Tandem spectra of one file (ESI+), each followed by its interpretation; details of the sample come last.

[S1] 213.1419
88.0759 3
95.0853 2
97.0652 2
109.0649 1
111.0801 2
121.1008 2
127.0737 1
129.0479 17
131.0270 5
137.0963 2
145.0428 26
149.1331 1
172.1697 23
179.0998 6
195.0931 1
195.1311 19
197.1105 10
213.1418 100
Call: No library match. No confident formula. Neutral losses: H2O to 195.1311. Observed at 5.5 min.

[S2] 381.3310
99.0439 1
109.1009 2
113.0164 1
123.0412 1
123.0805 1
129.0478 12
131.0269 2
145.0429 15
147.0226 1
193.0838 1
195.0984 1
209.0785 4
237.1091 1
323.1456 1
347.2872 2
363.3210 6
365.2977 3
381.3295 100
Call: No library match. No confident formula. Neutral losses: H2O to 363.3210. Observed at 6.1 min.

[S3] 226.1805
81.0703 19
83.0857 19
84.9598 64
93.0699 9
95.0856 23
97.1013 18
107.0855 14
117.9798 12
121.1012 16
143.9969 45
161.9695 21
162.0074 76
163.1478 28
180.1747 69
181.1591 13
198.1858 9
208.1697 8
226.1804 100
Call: Ion formula probably C13H24NO2+. Observed at 4.8 min.
Peaks: 81.0703 = C6H9+ | 83.0857 = C6H11+ | 93.0699 = C7H9+ | 95.0856 = C7H11+ | 97.1013 = C7H13+ | 107.0855 = C8H11+ | 121.1012 = C9H13+ | 163.1478 = C12H19+ (CH5NO2 lost) | 180.1747 = C12H22N+ (CH2O2 lost) | 181.1591 = C12H21O+ (CH3NO lost) | 198.1858 = C12H24NO+ (CO lost) | 208.1697 = C13H22NO+ (H2O lost) | 226.1804 = C13H24NO2+ (precursor)

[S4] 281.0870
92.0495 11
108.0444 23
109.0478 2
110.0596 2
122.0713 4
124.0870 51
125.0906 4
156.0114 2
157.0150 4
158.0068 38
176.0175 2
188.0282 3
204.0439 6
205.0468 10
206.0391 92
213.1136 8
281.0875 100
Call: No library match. No confident formula. Observed at 3.2 min.

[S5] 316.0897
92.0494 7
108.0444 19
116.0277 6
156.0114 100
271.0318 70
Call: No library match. No confident formula. Neutral losses: C2H7N to 271.0318. Observed at 3.3 min.

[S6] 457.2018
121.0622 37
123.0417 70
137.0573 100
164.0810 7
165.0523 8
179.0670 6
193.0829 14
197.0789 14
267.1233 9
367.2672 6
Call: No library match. Candidate ion formulas, none certain: C24H34NaO5S+, score 0.08. Observed at 5.6 min.

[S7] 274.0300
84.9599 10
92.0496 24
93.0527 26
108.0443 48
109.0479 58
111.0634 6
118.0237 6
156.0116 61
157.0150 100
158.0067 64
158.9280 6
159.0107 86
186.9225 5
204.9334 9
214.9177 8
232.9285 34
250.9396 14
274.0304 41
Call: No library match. No confident formula. Observed at 3.3 min.

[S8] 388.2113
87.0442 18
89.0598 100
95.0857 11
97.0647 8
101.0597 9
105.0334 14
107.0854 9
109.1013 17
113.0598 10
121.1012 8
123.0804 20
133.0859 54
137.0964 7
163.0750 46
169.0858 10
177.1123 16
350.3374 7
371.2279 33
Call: Ion formula probably C22H30NO5+. Observed at 6.0 min.
Peaks: 87.0442 = C4H7O2+ | 95.0857 = C7H11+ | 97.0647 = C6H9O+ | 101.0597 = C5H9O2+ | 105.0334 = C7H5O+ | 107.0854 = C8H11+ | 109.1013 = C8H13+ | 113.0598 = C6H9O2+ | 121.1012 = C9H13+ | 123.0804 = C8H11O+ | 137.0964 = C9H13O+ | 163.0750 = C10H11O2+ | 169.0858 = C9H13O3+

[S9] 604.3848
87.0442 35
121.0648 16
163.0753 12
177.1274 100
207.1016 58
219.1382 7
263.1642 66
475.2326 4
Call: Likely Cc1cc(CCC(=O)OCCOCCOCCOC(=O)CCc2cc(C)c(O)c(C(C)(C)C)c2)cc(C(C)(C)C)c1O (C34H50O8, [M+NH4]+). Observed at 6.1 min.
Peaks: 87.0442 = C4H7O2+ | 121.0648 = C8H9O+ | 163.0753 = C10H11O2+ | 177.1274 = C12H17O+ (piece *Cc1cc(C)c(O)c(C(C)(C)C)c1) | 207.1016 = C12H15O3+ | 219.1382 = C14H19O2+ (piece *C(=O)CCc1cc(C)c(O)c(C(C)(C)C)c1) | 263.1642 = C16H23O3+ (piece *CCOC(=O)CCc1cc(C)c(O)c(C(C)(C)C)c1)
Candidates for C34H50O8 [M+NH4]+, with the chance of each: Cc1cc(CCC(=O)OCCOCCOCCOC(=O)CCc2cc(C)c(O)c(C(C)(C)C)c2)cc(C(C)(C)C)c1O, p=0.85 | none of these, p=0.15

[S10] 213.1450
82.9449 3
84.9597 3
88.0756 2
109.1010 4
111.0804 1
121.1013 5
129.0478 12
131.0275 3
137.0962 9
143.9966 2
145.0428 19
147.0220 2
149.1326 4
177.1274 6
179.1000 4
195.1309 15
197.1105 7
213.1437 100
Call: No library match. No confident formula. Observed at 4.7 min.

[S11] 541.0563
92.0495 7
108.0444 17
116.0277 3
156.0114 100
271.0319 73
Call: Possibly a dimer of the ion at 271.0319. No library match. No confident formula. Observed at 3.3 min.

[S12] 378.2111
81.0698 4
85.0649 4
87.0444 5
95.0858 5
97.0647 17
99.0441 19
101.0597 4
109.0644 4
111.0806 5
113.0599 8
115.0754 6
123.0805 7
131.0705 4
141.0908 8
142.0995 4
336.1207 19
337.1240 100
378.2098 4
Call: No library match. No confident formula. Observed at 5.8 min.

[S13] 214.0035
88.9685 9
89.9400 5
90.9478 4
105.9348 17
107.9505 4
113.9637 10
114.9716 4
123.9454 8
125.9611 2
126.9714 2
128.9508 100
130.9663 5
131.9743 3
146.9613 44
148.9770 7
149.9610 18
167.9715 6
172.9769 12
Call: Reads as inorganic or metal-containing ion. Observed at 0.7 min.

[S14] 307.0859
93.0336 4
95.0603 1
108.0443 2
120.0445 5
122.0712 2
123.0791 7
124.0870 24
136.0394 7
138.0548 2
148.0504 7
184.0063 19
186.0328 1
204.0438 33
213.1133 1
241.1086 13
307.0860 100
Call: Likely Cc1cc(C)nc(NS(=O)(=O)c2ccc(NC=O)cc2)n1 (C13H14N4O3S, [M+H]+). Observed at 3.0 min.
Peaks: 93.0336 = C6H5O+ | 95.0603 = C5H7N2+ | 108.0443 = C6H6NO+ | 120.0445 = C7H6NO+ (piece *c1ccc(NC=O)cc1) | 122.0712 = C6H8N3+ (piece *Nc1nc(C)cc(C)n1) | 123.0791 = C6H9N3+• | 124.0870 = C6H10N3+ (piece *Nc1nc(C)cc(C)n1) | 136.0394 = C7H6NO2+ | 138.0548 = C7H8NO2+ | 148.0504 = C7H6N3O+ | 184.0063 = C7H6NO3S+ (piece *S(=O)(=O)c1ccc(NC=O)cc1) | 204.0438 = C6H10N3O3S+ | 241.1086 = C13H13N4O+ (H2O2S lost) | 307.0860 = C13H15N4O3S+ (precursor)
Candidates for C13H14N4O3S [M+H]+, with the chance of each: Cc1cc(C)nc(NS(=O)(=O)c2ccc(NC=O)cc2)n1, p=0.73 | none of these, p=0.27

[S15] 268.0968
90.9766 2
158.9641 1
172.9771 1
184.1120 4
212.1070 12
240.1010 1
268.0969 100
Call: Composition C16H14NO3+; not identified further. Observed at 5.7 min.
Peaks: 184.1120 = C13H14N+ (C3O3 lost) | 212.1070 = C14H14NO+ (C2O2 lost) | 268.0969 = C16H14NO3+ (precursor)
Candidates for C16H15NO4 [M+H-H2O]+, with the chance of each: Coumarin 343, O=C(O)c1cc2cc3c4c(c2oc1=O)CCCN4CCC3, p=0.30 | none of these, p=0.70

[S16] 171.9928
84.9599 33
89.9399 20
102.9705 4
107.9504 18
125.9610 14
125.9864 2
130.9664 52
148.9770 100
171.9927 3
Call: Reads as inorganic or metal-containing ion. Observed at 1.1 min.

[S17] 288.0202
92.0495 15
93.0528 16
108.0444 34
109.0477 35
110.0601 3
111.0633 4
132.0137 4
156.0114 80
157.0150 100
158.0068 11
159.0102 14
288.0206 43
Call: Likely Cc1onc(NS(=O)(=O)c2ccc(N)cc2)c1Cl (C10H10ClN3O3S, [M+H]+). Observed at 3.7 min.
Peaks: 92.0495 = C6H6N+ (piece *c1ccc(N)cc1) | 108.0444 = C6H6NO+ | 156.0114 = C6H6NO2S+ (piece *S(=O)(=O)c1ccc(N)cc1) | 159.0102 = C6H7O3S+ | 288.0206 = C10H11ClN3O3S+ (precursor)
Candidates for C10H10ClN3O3S [M+H]+, with the chance of each: Cc1onc(NS(=O)(=O)c2ccc(N)cc2)c1Cl, p=0.73 | none of these, p=0.27

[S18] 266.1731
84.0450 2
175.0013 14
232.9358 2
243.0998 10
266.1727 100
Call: Composition C13H25NNaO3+; not identified further. This ion alone may not settle the call. Observed at 4.8 min.

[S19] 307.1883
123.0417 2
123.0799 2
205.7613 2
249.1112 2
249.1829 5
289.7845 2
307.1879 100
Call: Ion formula probably C16H28NaO4+. Observed at 5.7 min.
Peaks: 123.0417 = C5H8NaO2+ | 123.0799 = C8H11O+ | 249.1829 = C14H26NaO2+ (C2H2O2 lost) | 307.1879 = C16H28NaO4+ (precursor)

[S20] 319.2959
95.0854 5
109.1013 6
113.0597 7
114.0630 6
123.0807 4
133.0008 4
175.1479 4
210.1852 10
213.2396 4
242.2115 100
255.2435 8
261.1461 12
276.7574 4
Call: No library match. Candidate ion formulas, none certain: C17H39N2O3+, score 0.21. Observed at 5.5 min.

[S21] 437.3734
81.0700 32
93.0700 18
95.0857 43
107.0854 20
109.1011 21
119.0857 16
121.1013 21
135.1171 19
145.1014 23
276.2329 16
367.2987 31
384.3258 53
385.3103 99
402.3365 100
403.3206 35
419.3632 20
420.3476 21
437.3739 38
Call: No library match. No confident formula. Neutral losses: NH3 to 420.3476, H2O to 419.3632, H2O + NH3 to 402.3365. Observed at 5.9 min.

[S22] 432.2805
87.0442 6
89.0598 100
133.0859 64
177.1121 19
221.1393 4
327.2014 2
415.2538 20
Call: Likely Nonaethylene glycol, OCCOCCOCCOCCOCCOCCOCCOCCOCCO (C18H38O10, [M+NH4]+). Class: Organooxygen compounds. Observed at 2.9 min.
Peaks: 87.0442 = C4H7O2+ | 89.0598 = C4H9O2+ (piece *CCOCCO) | 133.0859 = C6H13O3+ (piece *CCOCCOCCO) | 177.1121 = C8H17O4+ (piece *CCOCCOCCOCCO) | 221.1393 = C10H21O5+ (piece *CCOCCOCCOCCOCCO) | 415.2538 = C18H39O10+ (NH3 lost)
Candidates for C18H38O10 [M+NH4]+, with the chance of each: Nonaethylene glycol, OCCOCCOCCOCCOCCOCCOCCOCCOCCO, p=0.88 | none of these, p=0.12

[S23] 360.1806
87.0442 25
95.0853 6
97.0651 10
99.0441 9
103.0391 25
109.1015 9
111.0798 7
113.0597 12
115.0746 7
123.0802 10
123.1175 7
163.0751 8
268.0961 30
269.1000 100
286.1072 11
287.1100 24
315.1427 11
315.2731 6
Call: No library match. No confident formula. Observed at 5.8 min.

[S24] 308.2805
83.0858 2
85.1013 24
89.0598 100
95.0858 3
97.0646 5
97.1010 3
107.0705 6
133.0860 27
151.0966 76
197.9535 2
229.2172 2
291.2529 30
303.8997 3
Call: Tentatively 2-[2-(2-decoxyethoxy)ethoxy]ethanol, CCCCCCCCCCOCCOCCOCCO or a related isomer (C16H34O4, [M+NH4]+). Class: Organooxygen compounds. Observed at 6.0 min.
Peaks: 85.1013 = C6H13+ | 97.0646 = C6H9O+ | 107.0705 = C4H11O3+ | 151.0966 = C6H15O4+ | 291.2529 = C16H35O4+ (NH3 lost)
Candidates for C16H34O4 [M+NH4]+, with the chance of each: 2-[2-(2-decoxyethoxy)ethoxy]ethanol, CCCCCCCCCCOCCOCCOCCO, p=0.56 | 2-[2-[2-(8-methylnonoxy)ethoxy]ethoxy]ethanol, CC(C)CCCCCCCOCCOCCOCCO, p=0.11 | none of these, p=0.33

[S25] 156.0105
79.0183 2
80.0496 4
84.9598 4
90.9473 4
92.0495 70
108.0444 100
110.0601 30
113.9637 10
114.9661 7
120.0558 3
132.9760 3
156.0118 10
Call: Likely Sulfanilic acid, Nc1ccc(S(=O)(=O)O)cc1 (C6H7NO3S, [M+H-H2O]+). Observed at 3.3 min.
Peaks: 92.0495 = C6H6N+ (piece *c1ccc(N)cc1) | 108.0444 = C6H6NO+ (OS lost) | 113.9637 = C3NO2S+ (C3H6 lost) | 156.0118 = C6H6NO2S+ (precursor)
Candidates for C6H7NO3S [M+H-H2O]+, with the chance of each: Sulfanilic acid, Nc1ccc(S(=O)(=O)O)cc1, p=0.84 | none of these, p=0.16

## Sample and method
Acquired on: Q Exactive
Preparation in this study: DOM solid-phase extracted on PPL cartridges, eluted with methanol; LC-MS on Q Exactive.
Run type: pooled QC
Data set: DOM - Patagonia Fjord
